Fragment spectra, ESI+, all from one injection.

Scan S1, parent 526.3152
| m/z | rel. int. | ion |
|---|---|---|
| 57.0702 | 388 | C4H9+ |
| 60.0447 | 868 | C2H6NO+ |
| 71.0856 | 228 | C5H11+ |
| 81.0700 | 139 | C6H9+ |
| 85.1012 | 117 | C6H13+ |
| 86.0964 | 123 | C5H12N+ |
| 88.0394 | 763 | C3H6NO2+ |
| 95.0856 | 169 | C7H11+ |
| 98.9842 | 377 | H4O4P+ |
| 104.1070 | 215 | C5H14NO+ |
| 106.0499 | 330 | C3H8NO3+ |
| 155.0104 | 244 | C3H8O5P+ |
| 184.0735 | 170 | C5H15NO4P+ |
| 270.2793 | 200 | C17H36NO+ |
| 282.2793 | 210 | C18H36NO+ |
| 300.2899 | 341 | C18H38NO2+ |
| 341.3051 | 999 | C21H41O3+ |
| 421.2715 | 211 | C21H42O6P+ |
ID: A weak lead: LPS 18:0, C24H48NO9P, [M+H]+. Confidence 0.67. RT 3.5 min.

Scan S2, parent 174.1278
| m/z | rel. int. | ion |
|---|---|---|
| 84.0443 | 46 |  |
| 86.0965 | 229 | C5H12N+ loss of C7H4 |
| 87.0994 | 45 |  |
| 111.0551 | 39 |  |
| 115.0754 | 127 |  |
| 118.0652 | 185 | C8H8N+ loss of C4H8 |
| 128.0496 | 47 |  |
| 128.0704 | 48 |  |
| 128.1070 | 99 |  |
| 132.0811 | 246 | C9H10N+ loss of C3H6 |
| 132.1019 | 50 |  |
| 144.0806 | 54 | C10H10N+ loss of C2H6 |
| 145.0885 | 41 | C10H11N+• |
| 146.0602 | 384 |  |
| 146.0965 | 171 | C10H12N+ loss of C2H4 |
| 158.0963 | 56 | C11H12N+ loss of CH4 |
| 159.1042 | 51 | C11H13N+• |
| 174.1277 | 999 | precursor |
ID: Composition C12H16N+; not identified further. Confidence 1.00. RT 3.6 min.
Chance of each structure: 2,2,4-Trimethyl-1,2-dihydroquinoline, CC1=CC(C)(C)Nc2ccccc21 as [M+H]+ 15%; 2-(1,2,3,4-tetrahydroquinolin-2-yl)propan-2-ol, CC(C)(O)C1CCc2ccccc2N1 as [M+H-H2O]+ 4%; other 81%

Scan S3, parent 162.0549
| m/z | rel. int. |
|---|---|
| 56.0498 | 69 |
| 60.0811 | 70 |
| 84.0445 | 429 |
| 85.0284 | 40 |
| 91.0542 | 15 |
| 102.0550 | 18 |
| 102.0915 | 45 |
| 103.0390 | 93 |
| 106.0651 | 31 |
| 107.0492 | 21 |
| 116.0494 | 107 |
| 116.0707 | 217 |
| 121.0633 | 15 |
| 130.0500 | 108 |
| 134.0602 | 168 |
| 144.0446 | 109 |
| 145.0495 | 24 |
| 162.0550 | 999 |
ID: Likely formula C9H7NO2 ([M+H]+, ion C9H8NO2+). RT 3.6 min.

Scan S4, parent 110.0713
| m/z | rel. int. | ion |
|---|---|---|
| 56.0496 | 8 | C3H6N+ loss of C2H2N2 |
| 68.0497 | 93 | C4H6N+ loss of CH2N2 |
| 69.0449 | 152 | C3H5N2+ loss of C2H3N |
| 72.9372 | 9 |  |
| 77.9989 | 53 |  |
| 82.0653 | 22 |  |
| 83.0604 | 35 | C4H7N2+ loss of HCN |
| 87.0041 | 155 |  |
| 92.0494 | 8 |  |
| 93.0450 | 28 | C5H5N2+ loss of NH3 |
| 99.0134 | 8 |  |
| 110.0714 | 999 | precursor |
ID: Composition C5H8N3+; not identified further. Confidence 1.00. RT 3.6 min.

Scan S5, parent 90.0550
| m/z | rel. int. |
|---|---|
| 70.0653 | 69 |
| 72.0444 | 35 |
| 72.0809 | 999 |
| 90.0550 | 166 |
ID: Composition C3H8NO2+; not identified further. Much of the strong signal is not assigned to this ion. RT 3.6 min.

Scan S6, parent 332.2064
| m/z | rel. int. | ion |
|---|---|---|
| 57.0701 | 76 | C4H9+ |
| 58.0655 | 284 | C3H8N+ |
| 69.0698 | 71 | C5H9+ |
| 86.0967 | 82 | C5H12N+ |
| 91.0543 | 999 | C7H7+ |
| 95.0851 | 83 | C7H11+ |
| 113.0599 | 79 | C6H9O2+ |
| 126.8698 | 48 |  |
| 200.8222 | 43 |  |
| 226.0699 | 50 |  |
| 240.2685 | 108 |  |
| 252.0833 | 59 |  |
| 272.0740 | 50 |  |
| 313.9684 | 55 |  |
| 314.0845 | 797 |  |
ID: Ion formula probably C16H30NO6+. This scan alone may not settle the call. Confidence 0.78. RT 3.6 min.

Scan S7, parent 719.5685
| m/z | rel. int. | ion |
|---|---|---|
| 60.0811 | 61 | C3H10N+ |
| 71.0730 | 37 |  |
| 86.0964 | 332 | C5H12N+ |
| 98.9842 | 41 | H4O4P+ |
| 104.1070 | 37 |  |
| 124.9998 | 243 | C2H6O4P+ |
| 184.0734 | 999 | C5H15NO4P+ |
ID: Likely formula C39H79N2O7P ([M+H]+, ion C39H80N2O7P+). Confidence 0.87. RT 3.6 min.

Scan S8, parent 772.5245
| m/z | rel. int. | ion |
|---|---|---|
| 55.0546 | 52 | C4H7+ |
| 59.0495 | 139 | C3H7O+ |
| 60.0811 | 62 | C3H10N+ |
| 67.0544 | 181 | C5H7+ |
| 79.0543 | 151 | C6H7+ |
| 81.0700 | 126 | C6H9+ |
| 86.0965 | 331 | C5H12N+ |
| 91.0543 | 175 | C7H7+ |
| 93.0700 | 101 | C7H9+ |
| 95.0856 | 78 | C7H11+ |
| 105.0700 | 108 | C8H9+ |
| 117.0700 | 53 | C9H9+ |
| 119.0855 | 65 | C9H11+ |
| 124.9999 | 215 | C2H6O4P+ |
| 131.0856 | 52 | C10H11+ |
| 184.0735 | 999 | C5H15NO4P+ |
| 385.2737 | 429 | C25H37O3+ |
| 388.2614 | 120 | C20H39NO4P+ |
ID: Ion formula probably C45H75NO7P+. This scan alone may not settle the call. Confidence 0.60. RT 3.7 min.

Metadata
Organism: Mus musculus
Acquired on: Q Exactive
Study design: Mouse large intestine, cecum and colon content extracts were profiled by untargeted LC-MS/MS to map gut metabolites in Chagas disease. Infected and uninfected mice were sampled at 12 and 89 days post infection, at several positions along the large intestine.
Run details: material: large intestine tissue; health: healthy; treatment: uninfected control; setting: 5 cm from anus; time: 12 days post infection; method: reverse phase C8, positive ESI, Q Exactive Plus, ddMS2
Study: Mice GIMap Large-Intestine Positive
Accession: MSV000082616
